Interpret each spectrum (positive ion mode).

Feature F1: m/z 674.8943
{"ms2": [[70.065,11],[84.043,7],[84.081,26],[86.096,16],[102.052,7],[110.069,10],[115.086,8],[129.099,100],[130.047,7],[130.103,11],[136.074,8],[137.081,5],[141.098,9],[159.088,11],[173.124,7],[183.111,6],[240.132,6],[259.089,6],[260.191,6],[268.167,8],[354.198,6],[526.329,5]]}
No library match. No confident formula. By mass alone: 115.086 C5H11N2O+, 86.096 C5H12N+, 70.065 C4H8N+. Possible markers: 86.096 (leucine or isoleucine immonium). RT = 207 s

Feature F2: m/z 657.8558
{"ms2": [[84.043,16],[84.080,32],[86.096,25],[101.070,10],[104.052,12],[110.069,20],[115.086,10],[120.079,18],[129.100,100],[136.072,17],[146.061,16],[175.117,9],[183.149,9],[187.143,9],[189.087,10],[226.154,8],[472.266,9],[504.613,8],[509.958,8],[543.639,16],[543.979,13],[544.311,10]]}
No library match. No confident formula. By mass alone: 101.070 C4H9N2O+, 86.096 C5H12N+, 84.080 C5H10N+, 84.043 C4H6NO+. Possible markers: 86.096 (leucine or isoleucine immonium), 84.080 (lysine or pipecolate immonium), 84.043 (glutamate or glutamine fragment). RT = 219 s

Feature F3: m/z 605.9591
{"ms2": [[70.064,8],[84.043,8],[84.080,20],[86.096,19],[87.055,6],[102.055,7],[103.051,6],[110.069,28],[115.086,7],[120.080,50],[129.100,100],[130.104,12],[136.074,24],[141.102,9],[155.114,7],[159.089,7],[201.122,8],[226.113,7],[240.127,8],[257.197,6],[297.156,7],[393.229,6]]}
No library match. No confident formula. By mass alone: 115.086 C5H11N2O+, 86.096 C5H12N+, 84.080 C5H10N+, 70.064 C4H8N+. Possible markers: 86.096 (leucine or isoleucine immonium), 84.080 (lysine or pipecolate immonium). RT = 223 s

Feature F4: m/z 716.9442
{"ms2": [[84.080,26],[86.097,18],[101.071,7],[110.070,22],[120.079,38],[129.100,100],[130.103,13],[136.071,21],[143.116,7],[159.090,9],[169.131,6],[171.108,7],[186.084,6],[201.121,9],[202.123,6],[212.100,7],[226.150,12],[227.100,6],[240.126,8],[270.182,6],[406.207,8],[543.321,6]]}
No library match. No confident formula. By mass alone: 169.131 C9H17N2O+, 159.090 C10H11N2+, 110.070 C5H8N3+, 84.080 C5H10N+. Possible markers: 110.070 (histidine immonium), 84.080 (lysine or pipecolate immonium). RT = 224 s

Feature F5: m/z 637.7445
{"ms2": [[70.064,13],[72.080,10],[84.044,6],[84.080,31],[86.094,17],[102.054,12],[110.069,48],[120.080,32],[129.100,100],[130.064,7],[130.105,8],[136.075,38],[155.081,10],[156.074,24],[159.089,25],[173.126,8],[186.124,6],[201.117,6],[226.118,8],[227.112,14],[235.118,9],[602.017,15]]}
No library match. No confident formula. By mass alone: 102.054 C4H8NO2+, 84.080 C5H10N+, 84.044 C4H6NO+, 72.080 C4H10N+, 70.064 C4H8N+. Possible markers: 84.080 (lysine or pipecolate immonium). RT = 236 s

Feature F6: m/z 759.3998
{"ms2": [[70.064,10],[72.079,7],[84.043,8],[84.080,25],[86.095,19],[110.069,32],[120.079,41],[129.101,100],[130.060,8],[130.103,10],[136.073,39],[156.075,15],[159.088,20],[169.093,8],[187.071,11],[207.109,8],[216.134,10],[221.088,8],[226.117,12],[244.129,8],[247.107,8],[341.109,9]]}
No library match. No confident formula. By mass alone: 156.075 C6H10N3O2+, 86.095 C5H12N+, 84.080 C5H10N+. Possible markers: 86.095 (leucine or isoleucine immonium), 84.080 (lysine or pipecolate immonium). RT = 238 s

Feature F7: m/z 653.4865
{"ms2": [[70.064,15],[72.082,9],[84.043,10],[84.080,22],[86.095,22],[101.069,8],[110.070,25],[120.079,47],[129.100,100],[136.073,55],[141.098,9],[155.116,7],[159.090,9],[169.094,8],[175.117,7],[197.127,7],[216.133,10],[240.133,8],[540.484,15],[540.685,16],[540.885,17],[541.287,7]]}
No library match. No confident formula. By mass alone: 159.090 C10H11N2+, 155.116 C8H15N2O+, 110.070 C5H8N3+, 86.095 C5H12N+, 84.080 C5H10N+, 84.043 C4H6NO+, 70.064 C4H8N+. Possible markers: 110.070 (histidine immonium), 86.095 (leucine or isoleucine immonium), 84.080 (lysine or pipecolate immonium). RT = 251 s

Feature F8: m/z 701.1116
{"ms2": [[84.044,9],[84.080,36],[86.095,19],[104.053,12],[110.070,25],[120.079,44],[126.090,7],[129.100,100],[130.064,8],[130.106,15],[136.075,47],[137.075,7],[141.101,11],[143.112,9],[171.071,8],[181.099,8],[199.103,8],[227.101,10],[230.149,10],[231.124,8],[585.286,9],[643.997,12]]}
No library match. No confident formula. By mass alone: 141.101 C7H13N2O+, 130.064 C9H8N+, 126.090 C7H12NO+, 110.070 C5H8N3+, 84.080 C5H10N+, 84.044 C4H6NO+. Possible markers: 110.070 (histidine immonium), 84.080 (lysine or pipecolate immonium). RT = 263 s

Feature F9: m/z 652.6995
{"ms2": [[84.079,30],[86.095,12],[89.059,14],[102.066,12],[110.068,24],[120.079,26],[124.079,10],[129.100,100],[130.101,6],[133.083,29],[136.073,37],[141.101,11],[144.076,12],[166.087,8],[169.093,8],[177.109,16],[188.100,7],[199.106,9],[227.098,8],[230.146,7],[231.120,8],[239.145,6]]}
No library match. No confident formula. By mass alone: 144.076 C5H10N3O2+, 141.101 C7H13N2O+, 89.059 C4H9O2+, 86.095 C5H12N+. RT = 264 s

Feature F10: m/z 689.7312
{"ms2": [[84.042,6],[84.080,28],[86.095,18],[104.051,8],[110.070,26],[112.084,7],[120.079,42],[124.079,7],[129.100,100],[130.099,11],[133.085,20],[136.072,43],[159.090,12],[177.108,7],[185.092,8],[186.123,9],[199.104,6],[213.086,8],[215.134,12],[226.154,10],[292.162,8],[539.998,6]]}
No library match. No confident formula. By mass alone: 159.090 C10H11N2+, 110.070 C5H8N3+, 86.095 C5H12N+, 84.080 C5H10N+. Possible markers: 110.070 (histidine immonium), 86.095 (leucine or isoleucine immonium), 84.080 (lysine or pipecolate immonium). RT = 268 s

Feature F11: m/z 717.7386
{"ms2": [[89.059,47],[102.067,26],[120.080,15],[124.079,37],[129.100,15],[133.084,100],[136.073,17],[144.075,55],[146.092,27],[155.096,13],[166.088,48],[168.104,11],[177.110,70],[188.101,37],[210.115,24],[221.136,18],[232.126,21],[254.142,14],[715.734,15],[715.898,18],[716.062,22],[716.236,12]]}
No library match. No confident formula. By mass alone: 144.075 C5H10N3O2+, 89.059 C4H9O2+. Possible markers: 89.059 (polyethylene glycol unit). RT = 295 s

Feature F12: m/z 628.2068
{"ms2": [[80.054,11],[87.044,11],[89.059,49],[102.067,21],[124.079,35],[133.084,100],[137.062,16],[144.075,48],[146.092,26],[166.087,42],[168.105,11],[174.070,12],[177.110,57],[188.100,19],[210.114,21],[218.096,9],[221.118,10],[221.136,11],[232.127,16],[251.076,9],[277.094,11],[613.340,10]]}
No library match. No confident formula. By mass alone: 144.075 C5H10N3O2+, 133.084 C6H13O3+, 89.059 C4H9O2+. Possible markers: 133.084 (polyethylene glycol unit), 89.059 (polyethylene glycol unit). RT = 296 s

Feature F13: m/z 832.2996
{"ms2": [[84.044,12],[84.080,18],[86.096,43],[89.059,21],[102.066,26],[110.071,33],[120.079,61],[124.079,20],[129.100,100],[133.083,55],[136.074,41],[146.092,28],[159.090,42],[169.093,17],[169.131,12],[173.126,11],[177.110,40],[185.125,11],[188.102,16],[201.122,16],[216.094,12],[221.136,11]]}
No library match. No confident formula. By mass alone: 173.126 C8H17N2O2+, 159.090 C10H11N2+, 89.059 C4H9O2+, 86.096 C5H12N+, 84.080 C5H10N+. Possible markers: 159.090 (tryptophan immonium), 89.059 (polyethylene glycol unit), 86.096 (leucine or isoleucine immonium). RT = 296 s

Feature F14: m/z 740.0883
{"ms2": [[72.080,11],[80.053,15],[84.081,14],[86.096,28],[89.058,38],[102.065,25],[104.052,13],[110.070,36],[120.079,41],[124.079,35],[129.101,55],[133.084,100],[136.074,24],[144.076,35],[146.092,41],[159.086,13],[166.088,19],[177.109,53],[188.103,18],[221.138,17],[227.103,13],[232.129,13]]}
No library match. No confident formula. By mass alone: 110.070 C5H8N3+, 102.065 C3H8N3O+, 89.058 C4H9O2+, 86.096 C5H12N+, 72.080 C4H10N+. Possible markers: 110.070 (histidine immonium), 89.058 (polyethylene glycol unit), 86.096 (leucine or isoleucine immonium). RT = 297 s

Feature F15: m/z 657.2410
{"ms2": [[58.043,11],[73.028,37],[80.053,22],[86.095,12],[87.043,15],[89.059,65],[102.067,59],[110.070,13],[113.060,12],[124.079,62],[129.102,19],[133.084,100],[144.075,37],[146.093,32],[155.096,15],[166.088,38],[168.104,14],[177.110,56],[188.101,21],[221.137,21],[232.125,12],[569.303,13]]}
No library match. No confident formula. By mass alone: 144.075 C5H10N3O2+, 133.084 C6H13O3+, 110.070 C5H8N3+, 89.059 C4H9O2+, 87.043 C4H7O2+. Possible markers: 133.084 (polyethylene glycol unit), 89.059 (polyethylene glycol unit). RT = 298 s

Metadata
Sample origin: Homo sapiens
Instrument: impact
This injection: material: intestinal biopsy; clinical group: inflammatory bowel disease
